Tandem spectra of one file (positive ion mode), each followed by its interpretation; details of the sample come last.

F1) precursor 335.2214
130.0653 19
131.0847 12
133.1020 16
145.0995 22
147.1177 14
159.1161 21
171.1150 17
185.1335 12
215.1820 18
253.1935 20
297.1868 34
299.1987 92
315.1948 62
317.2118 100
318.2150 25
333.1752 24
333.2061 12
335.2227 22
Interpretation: Ion C20H31O4+, likely [M+H]+ of C20H30O4; structure open. Elutes at 187 s.

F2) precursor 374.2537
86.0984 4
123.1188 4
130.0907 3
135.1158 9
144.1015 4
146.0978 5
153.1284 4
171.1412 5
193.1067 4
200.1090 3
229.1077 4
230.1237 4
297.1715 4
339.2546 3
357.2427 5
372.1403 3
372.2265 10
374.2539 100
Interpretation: No annotation. Elutes at 186 s.

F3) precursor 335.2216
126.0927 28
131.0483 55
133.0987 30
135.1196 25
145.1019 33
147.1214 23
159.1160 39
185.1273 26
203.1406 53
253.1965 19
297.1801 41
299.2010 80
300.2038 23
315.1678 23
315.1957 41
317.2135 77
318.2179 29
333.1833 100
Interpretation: Neutral losses: 2 H2O to 299.2010. By mass alone: 145.1019 C11H13+. Elutes at 189 s.

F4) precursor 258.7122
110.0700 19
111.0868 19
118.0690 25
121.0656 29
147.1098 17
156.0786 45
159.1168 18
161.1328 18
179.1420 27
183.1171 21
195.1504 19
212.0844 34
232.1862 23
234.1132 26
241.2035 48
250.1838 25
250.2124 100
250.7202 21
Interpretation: Unknown. Elutes at 190 s.

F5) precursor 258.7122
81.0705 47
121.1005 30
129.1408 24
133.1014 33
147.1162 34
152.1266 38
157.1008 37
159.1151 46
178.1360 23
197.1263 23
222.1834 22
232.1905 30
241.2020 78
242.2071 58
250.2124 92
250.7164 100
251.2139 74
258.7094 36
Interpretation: No confident match or formula. Elutes at 186 s.

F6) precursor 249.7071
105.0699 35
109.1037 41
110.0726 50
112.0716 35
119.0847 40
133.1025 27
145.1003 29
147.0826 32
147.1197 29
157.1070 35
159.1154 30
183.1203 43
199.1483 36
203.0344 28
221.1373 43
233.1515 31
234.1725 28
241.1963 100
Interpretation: No annotation. Elutes at 188 s.

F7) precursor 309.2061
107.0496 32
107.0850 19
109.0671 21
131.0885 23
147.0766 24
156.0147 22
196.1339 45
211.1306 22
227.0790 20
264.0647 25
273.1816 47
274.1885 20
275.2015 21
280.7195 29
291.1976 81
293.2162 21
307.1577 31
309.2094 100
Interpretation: By mass alone: 107.0850 C8H11+, 107.0496 C7H7O+. Elutes at 192 s.

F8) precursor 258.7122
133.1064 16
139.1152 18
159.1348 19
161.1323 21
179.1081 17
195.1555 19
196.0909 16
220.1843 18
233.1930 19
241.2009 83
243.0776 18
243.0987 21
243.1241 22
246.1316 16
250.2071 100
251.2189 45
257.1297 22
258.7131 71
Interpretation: Unknown. Elutes at 187 s.

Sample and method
Organism: Mus musculus
Acquired on: Bruker impact HD (Q-TOF)
This injection: time: embryonic day 17.5; material: cecum
Title: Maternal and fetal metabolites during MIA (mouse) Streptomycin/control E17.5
Keywords: microbiome, fetomaternal, pregnancy, antibiotics
Accession: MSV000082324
